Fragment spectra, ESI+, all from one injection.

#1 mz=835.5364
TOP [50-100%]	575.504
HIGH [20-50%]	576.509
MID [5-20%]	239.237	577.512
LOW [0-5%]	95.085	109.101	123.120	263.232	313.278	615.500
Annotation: Tentative composition C43H80O13P+. Another ion of the same compound would help confirm this. Retention time: 8.1 min.

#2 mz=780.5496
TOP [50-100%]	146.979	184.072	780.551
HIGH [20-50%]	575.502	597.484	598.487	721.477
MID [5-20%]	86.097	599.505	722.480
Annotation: Tentative composition C42H80NNaO8P+. Retention time: 9.3 min.

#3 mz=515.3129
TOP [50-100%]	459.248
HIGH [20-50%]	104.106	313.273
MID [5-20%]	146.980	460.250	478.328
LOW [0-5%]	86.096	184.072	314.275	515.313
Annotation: Neutral losses: C4H8 to 459.248. Low-mass fragments fit 104.106 C5H14NO+. Commonly read as 104.106 (choline), though other structures fit. Retention time: 7.0 min.

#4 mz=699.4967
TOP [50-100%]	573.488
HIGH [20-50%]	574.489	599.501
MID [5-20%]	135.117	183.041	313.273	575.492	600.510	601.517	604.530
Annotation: Ion formula C39H72O8P+; adduct and structure open. Class: Glycerophospholipids. Retention time: 9.4 min.

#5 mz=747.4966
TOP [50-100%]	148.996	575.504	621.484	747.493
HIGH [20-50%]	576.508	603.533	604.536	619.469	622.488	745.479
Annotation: Tentative composition C41H73NaO8P+. Retention time: 10.1 min.
Structure candidates for C41H73O8P [M+Na]+, most likely first: CCCCCC=CCC=CCCCCCCCC(=O)OCC(COP(=O)(O)OCC)OC(=O)CCCCCCCC=CCC=CCCCCC 0.30; CCCC=CCC=CCCCCCCCC(=O)OCC(COP(=O)(O)OCC)OC(=O)CCCCCCCCCC=CCC=CCCCCC 0.04; CCCCC=CCC=CCCCCCCCC(=O)OCC(COP(=O)(O)OCC)OC(=O)CCCCCCCC=CCC=CCCCCCC 0.03; none of these 0.63

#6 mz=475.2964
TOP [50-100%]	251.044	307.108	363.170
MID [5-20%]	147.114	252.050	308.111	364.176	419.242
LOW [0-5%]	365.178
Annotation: Ion C28H44O4P+, likely [M+H]+ of C28H43O4P; structure open. Class: Organic phosphoric acids and derivatives. Retention time: 8.2 min.
Structure candidates for C28H43O4P [M+H]+, most likely first: bis(2,4-ditert-butylphenyl) hydrogen phosphate, CC(C)(C)c1ccc(OP(=O)(O)Oc2ccc(C(C)(C)C)cc2C(C)(C)C)c(C(C)(C)C)c1 0.30; bis(2,6-ditert-butylphenyl) hydrogen phosphate, CC(C)(C)c1cccc(C(C)(C)C)c1OP(=O)(O)Oc1c(C(C)(C)C)cccc1C(C)(C)C 0.07; CC(C)(C)CC(C)(C)c1ccc(OP(=O)(O)Oc2ccc(C(C)(C)CC(C)(C)C)cc2)cc1 0.04; bis(3,5-ditert-butylphenyl) hydrogen phosphate, CC(C)(C)c1cc(OP(=O)(O)Oc2cc(C(C)(C)C)cc(C(C)(C)C)c2)cc(C(C)(C)C)c1 0.03; none of these 0.56

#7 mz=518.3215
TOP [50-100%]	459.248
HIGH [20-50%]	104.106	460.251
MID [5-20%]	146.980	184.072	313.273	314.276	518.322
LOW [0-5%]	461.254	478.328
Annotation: Ion formula C24H50NNaO7P+; adduct and structure open. Retention time: 7.0 min.

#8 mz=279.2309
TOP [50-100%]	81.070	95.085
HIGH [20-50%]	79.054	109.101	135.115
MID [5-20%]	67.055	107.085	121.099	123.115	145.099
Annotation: Probably FA 18:3, C18H30O2, as [M+H]+. Retention time: 7.0 min.

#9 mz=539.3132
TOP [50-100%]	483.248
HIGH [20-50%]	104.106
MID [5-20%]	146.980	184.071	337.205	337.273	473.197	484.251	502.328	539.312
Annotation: Tentative composition C27H49NaO7P+. Another ion of the same compound would help confirm this. Retention time: 6.8 min.

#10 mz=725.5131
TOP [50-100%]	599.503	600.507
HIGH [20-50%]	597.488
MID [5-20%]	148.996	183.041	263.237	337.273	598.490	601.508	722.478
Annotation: Ion C41H74O8P+, likely [M+H]+ of C41H73O8P; structure open. Retention time: 10.0 min.
Structure candidates for C41H73O8P [M+H]+, most likely first: CCCCCC=CCC=CCCCCCCCC(=O)OCC(COP(=O)(O)OCC)OC(=O)CCCCCCCC=CCC=CCCCCC 0.30; CCC=CCC=CCC=CCCCCCCCCCC(=O)OC(COC(=O)CCCCCCCC=CCCCCCC)COP(=O)(O)OCC 0.09; none of these 0.61

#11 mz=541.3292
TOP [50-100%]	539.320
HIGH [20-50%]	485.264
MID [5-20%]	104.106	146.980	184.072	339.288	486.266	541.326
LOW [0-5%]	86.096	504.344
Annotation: Neutral losses: C4H8 to 485.264. Low-mass fragments fit 104.106 C5H14NO+. Retention time: 7.2 min.

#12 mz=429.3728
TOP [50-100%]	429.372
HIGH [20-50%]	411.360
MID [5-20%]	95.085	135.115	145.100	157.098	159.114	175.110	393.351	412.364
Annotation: Tentatively CCC(CCC(C)C1CCC2C3C(=O)C=C4CC(O)CCC4(C)C3CCC12C)C(C)C or a related isomer (C29H48O2, [M+H]+). Retention time: 9.9 min.
Structure candidates for C29H48O2 [M+H]+, most likely first: CCC(CCC(C)C1CCC2C3C(=O)C=C4CC(O)CCC4(C)C3CCC12C)C(C)C 0.35; CCC(CCC(C)C1CCC2C3C(C=O)=C4CC(O)CCC4(C)C3CCC12C)C(C)C 0.07; Stigmastane-3,6-dione, CCC(CCC(C)C1CCC2C3CC(=O)C4CC(=O)CCC4(C)C3CCC12C)C(C)C 0.05; none of these 0.53

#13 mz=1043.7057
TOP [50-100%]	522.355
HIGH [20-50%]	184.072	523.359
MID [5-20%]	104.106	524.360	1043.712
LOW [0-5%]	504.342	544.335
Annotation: Ion formula C52H105N2O14P2+; adduct and structure open. Some main peaks are unassigned, so the spectrum may be mixed. Retention time: 7.2 min.

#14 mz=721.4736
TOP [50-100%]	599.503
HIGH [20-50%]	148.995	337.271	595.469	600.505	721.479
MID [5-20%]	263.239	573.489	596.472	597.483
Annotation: Tentative composition C39H71NaO8P+. Retention time: 9.1 min.

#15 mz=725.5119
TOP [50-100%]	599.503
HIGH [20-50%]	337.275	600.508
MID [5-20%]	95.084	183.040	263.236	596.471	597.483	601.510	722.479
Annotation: Ion formula C41H74O8P+; adduct and structure open. Retention time: 8.7 min.

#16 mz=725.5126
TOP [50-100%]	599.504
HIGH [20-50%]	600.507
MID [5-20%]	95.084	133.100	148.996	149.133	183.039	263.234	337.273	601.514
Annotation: Ion formula C41H74O8P+; adduct and structure open. Retention time: 9.1 min.

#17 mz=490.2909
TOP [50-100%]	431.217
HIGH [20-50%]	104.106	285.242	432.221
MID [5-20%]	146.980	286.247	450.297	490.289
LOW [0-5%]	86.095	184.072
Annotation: Ion formula C22H46NNaO7P+; adduct and structure open. Retention time: 6.4 min.

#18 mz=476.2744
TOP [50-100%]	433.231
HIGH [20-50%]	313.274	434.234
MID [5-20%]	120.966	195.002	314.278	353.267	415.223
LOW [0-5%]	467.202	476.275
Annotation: Probably LPE 16:0, C21H44NO7P, as [M+Na]+. Another ion of the same compound would help confirm this. Retention time: 7.0 min.

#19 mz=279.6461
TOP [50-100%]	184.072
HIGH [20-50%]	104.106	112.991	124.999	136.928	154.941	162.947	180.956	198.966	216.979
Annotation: Likely inorganic or metal-containing ion. A better scan would help confirm this. Retention time: 6.8 min.

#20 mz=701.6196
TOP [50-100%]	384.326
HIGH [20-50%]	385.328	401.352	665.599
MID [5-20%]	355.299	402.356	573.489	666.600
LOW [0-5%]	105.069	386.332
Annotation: Tentative composition C44H81N2O4+. Retention time: 9.6 min.
Structure candidates for C44H80N2O4 [M+H]+, most likely first: CCCCCCC(O)CCCCCCCCCCC(=O)NCc1cccc(CNC(=O)CCCCCCCCCCC(O)CCCCCC)c1 0.28; CCCCCCC(O)CCCCCCCCCCC(=O)NCc1ccc(CNC(=O)CCCCCCCCCCC(O)CCCCCC)cc1 0.17; CCCCCCCC(O)CCCCCCCCCC(=O)NCc1cccc(CNC(=O)CCCCCCCCCC(O)CCCCCCC)c1 0.03; none of these 0.52

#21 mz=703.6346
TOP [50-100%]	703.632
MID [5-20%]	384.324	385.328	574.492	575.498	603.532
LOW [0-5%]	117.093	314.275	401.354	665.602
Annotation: Tentatively CCCCCCCCC=CCCCCCCCC(=O)OCC(CN1CCN(C)CC1)OC(=O)CCCCCCCC=CCCCCCCCC or a related isomer (C44H82N2O4, [M+H]+). A better scan would help confirm this. Retention time: 9.6 min.
Structure candidates for C44H82N2O4 [M+H]+, most likely first: CCCCCCCCC=CCCCCCCCC(=O)OCC(CN1CCN(C)CC1)OC(=O)CCCCCCCC=CCCCCCCCC 0.66; none of these 0.34

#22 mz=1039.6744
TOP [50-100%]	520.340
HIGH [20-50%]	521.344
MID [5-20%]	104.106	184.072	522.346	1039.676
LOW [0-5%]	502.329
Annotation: Tentative composition C52H101N2O14P2+. Some main peaks are unassigned, so the spectrum may be mixed. Retention time: 6.8 min.

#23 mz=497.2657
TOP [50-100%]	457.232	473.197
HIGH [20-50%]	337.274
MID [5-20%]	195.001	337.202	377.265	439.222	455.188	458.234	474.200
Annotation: Tentative composition C24H43NaO7P+. Another ion of the same compound would help confirm this. Retention time: 6.8 min.

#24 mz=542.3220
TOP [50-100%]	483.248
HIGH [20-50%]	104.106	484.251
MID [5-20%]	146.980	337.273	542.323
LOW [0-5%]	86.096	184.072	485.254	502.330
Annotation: Ion formula C26H50NNaO7P+; adduct and structure open. Retention time: 6.8 min.

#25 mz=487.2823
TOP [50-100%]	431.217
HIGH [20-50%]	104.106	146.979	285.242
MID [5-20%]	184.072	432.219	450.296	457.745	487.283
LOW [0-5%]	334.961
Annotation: Neutral losses: C4H8 to 431.217. Low-mass fragments fit 104.106 C5H14NO+. Commonly read as 104.106 (choline), though other structures fit. Retention time: 6.4 min.

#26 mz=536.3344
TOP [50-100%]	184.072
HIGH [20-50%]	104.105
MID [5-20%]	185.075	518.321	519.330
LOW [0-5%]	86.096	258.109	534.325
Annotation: A weak lead: LPC 18:2;O, C26H50NO8P, [M+H]+. Retention time: 5.8 min.

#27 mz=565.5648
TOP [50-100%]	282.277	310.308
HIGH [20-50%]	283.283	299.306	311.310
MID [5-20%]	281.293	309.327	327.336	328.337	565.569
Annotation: Tentatively N-[2-(hexadecanoylamino)ethyl]octadecanamide, CCCCCCCCCCCCCCCCCC(=O)NCCNC(=O)CCCCCCCCCCCCCCC or a related isomer (C36H72N2O2, [M+H]+). Retention time: 9.2 min.
Structure candidates for C36H72N2O2 [M+H]+, most likely first: N-[2-(hexadecanoylamino)ethyl]octadecanamide, CCCCCCCCCCCCCCCCCC(=O)NCCNC(=O)CCCCCCCCCCCCCCC 0.43; none of these 0.57

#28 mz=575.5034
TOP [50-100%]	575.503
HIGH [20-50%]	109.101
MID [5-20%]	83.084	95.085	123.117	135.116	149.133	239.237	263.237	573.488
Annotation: Low-mass fragments fit 135.116 C10H15+, 123.117 C9H15+, 109.101 C8H13+, 95.085 C7H11+, 83.084 C6H11+. Retention time: 9.8 min.

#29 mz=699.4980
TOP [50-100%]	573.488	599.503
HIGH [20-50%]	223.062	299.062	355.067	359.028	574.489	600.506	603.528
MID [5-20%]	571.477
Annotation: Tentative composition C39H72O8P+. A better scan would help confirm this. Retention time: 10.0 min.

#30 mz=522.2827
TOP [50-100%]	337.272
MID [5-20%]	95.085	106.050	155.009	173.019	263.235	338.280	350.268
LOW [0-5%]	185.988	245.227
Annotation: Probably LPS 18:2, C24H44NO9P, as [M+H]+. Retention time: 6.6 min.

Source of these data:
Source given for the study: food metagenome
MS platform: maXis
Preparation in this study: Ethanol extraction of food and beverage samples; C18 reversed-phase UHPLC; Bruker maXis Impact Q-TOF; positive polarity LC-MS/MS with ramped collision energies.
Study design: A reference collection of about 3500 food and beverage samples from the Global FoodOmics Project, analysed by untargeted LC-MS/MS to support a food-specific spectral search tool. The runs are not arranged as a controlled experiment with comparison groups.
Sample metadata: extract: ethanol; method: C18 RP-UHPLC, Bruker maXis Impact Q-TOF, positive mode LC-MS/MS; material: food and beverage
Title: Global Foodomics dataset 3500
